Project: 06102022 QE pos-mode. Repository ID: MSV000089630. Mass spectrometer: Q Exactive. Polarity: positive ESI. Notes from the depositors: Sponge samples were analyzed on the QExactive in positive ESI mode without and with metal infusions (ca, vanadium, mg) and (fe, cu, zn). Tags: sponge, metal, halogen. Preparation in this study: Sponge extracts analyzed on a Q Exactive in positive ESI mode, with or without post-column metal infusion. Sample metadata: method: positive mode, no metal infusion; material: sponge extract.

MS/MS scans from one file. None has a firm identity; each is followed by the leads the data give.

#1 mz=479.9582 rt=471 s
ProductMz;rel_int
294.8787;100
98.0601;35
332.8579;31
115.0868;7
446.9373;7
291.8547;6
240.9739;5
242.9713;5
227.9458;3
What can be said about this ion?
Reads as inorganic or metal-containing ion. (p = 0.80)

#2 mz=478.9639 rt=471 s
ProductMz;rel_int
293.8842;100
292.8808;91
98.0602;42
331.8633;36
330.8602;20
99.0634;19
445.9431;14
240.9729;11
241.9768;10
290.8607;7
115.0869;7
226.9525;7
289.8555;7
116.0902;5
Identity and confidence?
Ion C15H18Br2N3O5+, likely [M+H]+ of C15H17Br2N3O5; structure open. The selected precursor is its M+1 isotope peak. (p = 0.79)

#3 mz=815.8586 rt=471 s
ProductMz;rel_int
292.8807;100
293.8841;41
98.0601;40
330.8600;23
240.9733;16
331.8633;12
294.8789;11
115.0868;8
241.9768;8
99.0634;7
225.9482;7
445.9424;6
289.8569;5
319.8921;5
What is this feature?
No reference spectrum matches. Formula: undetermined. By mass alone: 115.0868 C5H11N2O+, 98.0601 C5H8NO+.

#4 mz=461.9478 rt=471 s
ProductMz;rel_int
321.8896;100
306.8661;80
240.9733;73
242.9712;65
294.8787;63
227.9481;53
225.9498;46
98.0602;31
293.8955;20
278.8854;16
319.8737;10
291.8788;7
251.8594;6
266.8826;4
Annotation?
Reads as inorganic or metal-containing ion. (p = 0.80)

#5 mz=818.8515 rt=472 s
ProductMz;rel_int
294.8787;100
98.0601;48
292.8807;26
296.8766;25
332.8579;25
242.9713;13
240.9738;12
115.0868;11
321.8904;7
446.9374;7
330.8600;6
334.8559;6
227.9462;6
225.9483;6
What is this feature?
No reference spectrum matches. Formula: undetermined. By mass alone: 115.0868 C5H11N2O+, 98.0601 C5H8NO+.

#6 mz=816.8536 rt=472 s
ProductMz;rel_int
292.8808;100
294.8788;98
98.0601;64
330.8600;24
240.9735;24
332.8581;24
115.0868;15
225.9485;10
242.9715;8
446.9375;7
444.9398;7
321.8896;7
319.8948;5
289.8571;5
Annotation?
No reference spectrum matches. Formula: undetermined. By mass alone: 115.0868 C5H11N2O+, 98.0601 C5H8NO+.

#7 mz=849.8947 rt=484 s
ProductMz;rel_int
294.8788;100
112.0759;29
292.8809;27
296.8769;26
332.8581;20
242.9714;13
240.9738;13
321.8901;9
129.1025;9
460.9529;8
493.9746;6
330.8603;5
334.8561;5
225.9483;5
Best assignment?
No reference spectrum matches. Formula: undetermined. By mass alone: 129.1025 C6H13N2O+, 112.0759 C6H10NO+.

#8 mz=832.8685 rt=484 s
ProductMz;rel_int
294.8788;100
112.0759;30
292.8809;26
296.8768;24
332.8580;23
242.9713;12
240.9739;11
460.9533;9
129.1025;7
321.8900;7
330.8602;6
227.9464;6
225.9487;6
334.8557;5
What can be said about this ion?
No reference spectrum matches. Formula: undetermined. By mass alone: 129.1025 C6H13N2O+, 112.0759 C6H10NO+.

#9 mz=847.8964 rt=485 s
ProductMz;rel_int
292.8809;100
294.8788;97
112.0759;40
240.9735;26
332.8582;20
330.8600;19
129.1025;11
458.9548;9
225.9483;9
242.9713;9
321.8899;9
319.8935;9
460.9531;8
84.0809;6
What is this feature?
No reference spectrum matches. Formula: undetermined. By mass alone: 129.1025 C6H13N2O+, 112.0759 C6H10NO+, 84.0809 C5H10N+.

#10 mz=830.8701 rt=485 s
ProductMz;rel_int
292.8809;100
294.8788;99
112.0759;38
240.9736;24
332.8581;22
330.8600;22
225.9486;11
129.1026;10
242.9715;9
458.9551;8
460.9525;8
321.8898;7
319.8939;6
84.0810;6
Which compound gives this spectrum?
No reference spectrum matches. Formula: undetermined. By mass alone: 129.1026 C6H13N2O+, 112.0759 C6H10NO+, 84.0810 C5H10N+.

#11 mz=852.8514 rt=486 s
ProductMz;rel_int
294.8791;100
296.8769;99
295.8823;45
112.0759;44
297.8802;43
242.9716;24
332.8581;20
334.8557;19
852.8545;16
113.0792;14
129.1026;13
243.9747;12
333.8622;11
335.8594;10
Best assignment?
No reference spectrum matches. Formula: undetermined. By mass alone: 129.1026 C6H13N2O+, 112.0759 C6H10NO+.

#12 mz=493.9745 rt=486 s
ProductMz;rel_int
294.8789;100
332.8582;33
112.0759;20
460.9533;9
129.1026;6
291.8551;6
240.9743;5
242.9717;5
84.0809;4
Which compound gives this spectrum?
Reads as inorganic or metal-containing ion. (p = 0.80)

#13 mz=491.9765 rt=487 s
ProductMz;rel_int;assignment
292.8809;100;C8H7Br2O2+
330.8603;32;C10H5Br2O3+
112.0759;20;C6H10NO+
240.9733;11;C9H8BrNO2+•
458.9549;11;
289.8570;6;C6H2Br2N3O+
129.1026;5;C6H13N2O+
225.9468;5;C3H5BrN3O4+
84.0810;4;C5H10N+
Identity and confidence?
Ion C16H20Br2N3O5+, likely [M+H]+ of C16H19Br2N3O5; structure open. Class: Azolines. (p = 0.84)

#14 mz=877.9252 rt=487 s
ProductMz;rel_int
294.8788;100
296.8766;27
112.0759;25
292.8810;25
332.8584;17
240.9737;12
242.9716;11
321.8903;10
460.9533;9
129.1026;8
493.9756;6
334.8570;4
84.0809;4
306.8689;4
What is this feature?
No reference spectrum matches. Formula: undetermined. By mass alone: 129.1026 C6H13N2O+, 112.0759 C6H10NO+.

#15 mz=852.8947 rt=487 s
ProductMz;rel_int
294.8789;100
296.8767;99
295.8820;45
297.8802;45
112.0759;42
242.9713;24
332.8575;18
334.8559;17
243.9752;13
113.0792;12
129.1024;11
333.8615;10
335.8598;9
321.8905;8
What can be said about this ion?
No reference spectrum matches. Formula: undetermined. By mass alone: 129.1024 C6H13N2O+, 112.0759 C6H10NO+.

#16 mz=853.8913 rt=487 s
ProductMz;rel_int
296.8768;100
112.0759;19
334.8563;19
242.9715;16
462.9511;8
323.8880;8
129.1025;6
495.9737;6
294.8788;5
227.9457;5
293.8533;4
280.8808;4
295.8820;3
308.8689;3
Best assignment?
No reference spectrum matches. Formula: undetermined. By mass alone: 129.1025 C6H13N2O+, 112.0759 C6H10NO+.

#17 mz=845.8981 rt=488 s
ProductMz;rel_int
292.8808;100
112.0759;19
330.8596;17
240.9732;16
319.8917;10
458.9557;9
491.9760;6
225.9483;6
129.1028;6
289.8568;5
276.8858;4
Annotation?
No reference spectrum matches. Formula: undetermined. By mass alone: 129.1028 C6H13N2O+, 112.0759 C6H10NO+.

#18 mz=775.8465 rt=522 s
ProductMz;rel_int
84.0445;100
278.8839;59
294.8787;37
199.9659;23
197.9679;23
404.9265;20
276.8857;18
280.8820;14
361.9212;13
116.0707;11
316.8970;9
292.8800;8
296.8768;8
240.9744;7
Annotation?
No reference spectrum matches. Formula: undetermined. By mass alone: 116.0707 C5H10NO2+, 84.0445 C4H6NO+.

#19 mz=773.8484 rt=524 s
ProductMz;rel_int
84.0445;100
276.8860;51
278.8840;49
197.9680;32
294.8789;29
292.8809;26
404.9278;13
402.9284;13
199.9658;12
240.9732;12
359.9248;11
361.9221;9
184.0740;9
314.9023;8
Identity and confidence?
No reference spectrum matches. Formula: undetermined. By mass alone: 84.0445 C4H6NO+.

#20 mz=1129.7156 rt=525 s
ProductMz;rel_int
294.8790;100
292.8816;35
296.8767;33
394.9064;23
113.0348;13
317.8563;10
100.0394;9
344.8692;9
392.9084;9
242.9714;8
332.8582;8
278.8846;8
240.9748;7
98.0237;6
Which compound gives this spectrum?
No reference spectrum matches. Formula: undetermined. By mass alone: 113.0348 C4H5N2O2+, 100.0394 C4H6NO2+, 98.0237 C4H4NO2+.

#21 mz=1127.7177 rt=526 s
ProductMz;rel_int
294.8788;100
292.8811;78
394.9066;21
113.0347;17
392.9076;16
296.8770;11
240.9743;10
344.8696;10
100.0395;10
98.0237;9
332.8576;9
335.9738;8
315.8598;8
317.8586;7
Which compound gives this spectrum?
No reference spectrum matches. Formula: undetermined. By mass alone: 113.0347 C4H5N2O2+, 100.0395 C4H6NO2+, 98.0237 C4H4NO2+.

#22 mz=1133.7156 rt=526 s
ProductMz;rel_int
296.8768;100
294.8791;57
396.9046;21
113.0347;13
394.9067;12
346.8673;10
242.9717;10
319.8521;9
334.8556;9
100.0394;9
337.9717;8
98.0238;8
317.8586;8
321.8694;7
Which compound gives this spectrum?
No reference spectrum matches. Formula: undetermined. By mass alone: 113.0347 C4H5N2O2+, 100.0394 C4H6NO2+, 98.0238 C4H4NO2+.

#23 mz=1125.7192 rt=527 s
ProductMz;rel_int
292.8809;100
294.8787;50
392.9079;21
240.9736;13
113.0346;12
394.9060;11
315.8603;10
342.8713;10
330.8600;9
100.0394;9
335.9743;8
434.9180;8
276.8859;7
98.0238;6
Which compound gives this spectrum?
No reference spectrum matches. Formula: undetermined. By mass alone: 113.0346 C4H5N2O2+, 100.0394 C4H6NO2+, 98.0238 C4H4NO2+.

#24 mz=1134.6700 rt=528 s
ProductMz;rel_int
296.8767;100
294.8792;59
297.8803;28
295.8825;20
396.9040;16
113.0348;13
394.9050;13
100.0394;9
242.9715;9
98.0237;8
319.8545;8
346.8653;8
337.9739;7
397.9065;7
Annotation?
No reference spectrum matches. Formula: undetermined. By mass alone: 113.0348 C4H5N2O2+, 100.0394 C4H6NO2+, 98.0237 C4H4NO2+.

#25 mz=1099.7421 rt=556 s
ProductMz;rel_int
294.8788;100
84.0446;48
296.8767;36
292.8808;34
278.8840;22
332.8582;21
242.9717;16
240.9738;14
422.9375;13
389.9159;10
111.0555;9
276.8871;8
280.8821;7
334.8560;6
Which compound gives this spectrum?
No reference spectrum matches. Formula: undetermined. By mass alone: 111.0555 C5H7N2O+, 84.0446 C4H6NO+.

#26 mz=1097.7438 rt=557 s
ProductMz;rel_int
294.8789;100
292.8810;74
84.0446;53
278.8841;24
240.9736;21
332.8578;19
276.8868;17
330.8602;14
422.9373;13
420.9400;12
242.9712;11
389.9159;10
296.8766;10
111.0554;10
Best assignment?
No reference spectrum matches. Formula: undetermined. By mass alone: 111.0554 C5H7N2O+, 84.0446 C4H6NO+.

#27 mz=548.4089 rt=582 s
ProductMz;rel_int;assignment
376.3938;100;C26H50N+
394.4045;74;C26H52NO+
548.4081;46;C29H59NO6P+ precursor
530.3981;33;C29H57NO5P+
155.0104;13;C3H8O5P+
474.3738;10;
81.0703;7;C6H9+
84.0809;6;C5H10N+
95.0856;6;C7H11+
109.1014;5;C8H13+
98.9841;4;H4O4P+
317.9340;4;
198.0531;4;
142.0267;4;
What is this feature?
A weak lead: LPE O-24:2, C29H58NO6P, [M+H]+. This ion alone may not settle the call. (p = 0.55)

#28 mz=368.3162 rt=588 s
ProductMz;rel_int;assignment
333.2786;100;C22H37O2+
81.0701;59;C6H9+
95.0856;57;C7H11+
109.1015;36;C8H13+
226.1806;33;C13H24NO2+
175.1481;32;C13H19+
121.1016;31;C9H13+
107.0858;31;C8H11+
193.1588;28;C13H21O+
212.1646;25;C12H22NO2+
135.1171;24;C10H15+
93.0699;24;C7H9+
119.0857;24;C9H11+
315.2693;21;C22H35O+
Best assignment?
A weak lead: FA 20:1 amide of glycine, C22H41NO3, [M+H]+. (p = 0.54)

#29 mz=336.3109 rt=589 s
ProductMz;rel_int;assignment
89.0598;100;
151.0967;77;C6H15O4+
133.0863;29;
319.2827;26;
85.1014;19;C6H13+
95.0856;9;C7H11+
97.1012;8;C7H13+
81.0700;6;C6H9+
107.0704;5;C4H11O3+
109.1010;5;C8H13+
83.0858;4;C6H11+
Identity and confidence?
[M+NH4]+ of C18H38O4; probably Triethylene Glycol Monododecyl Ether, CCCCCCCCCCCCOCCOCCOCCO or a near isomer. Class: Organooxygen compounds. (p = 0.71).
Ranked candidates for C18H38O4 [M+NH4]+: Triethylene Glycol Monododecyl Ether, CCCCCCCCCCCCOCCOCCOCCO, p=71% | 2-[2-[2-(10-methylundecoxy)ethoxy]ethoxy]ethanol, CC(C)CCCCCCCCCOCCOCCOCCO, p=6% | 2-[2-[2-(3-methylundecoxy)ethoxy]ethoxy]ethanol, CCCCCCCCC(C)CCOCCOCCOCCO, p=5% | 2-[2-[2-(9-methylundecoxy)ethoxy]ethoxy]ethanol, CCC(C)CCCCCCCCOCCOCCOCCO, p=4% | 2-[2-[2-(5-methylundecoxy)ethoxy]ethoxy]ethanol, CCCCCCC(C)CCCCOCCOCCOCCO, p=3% | something else, p=11%
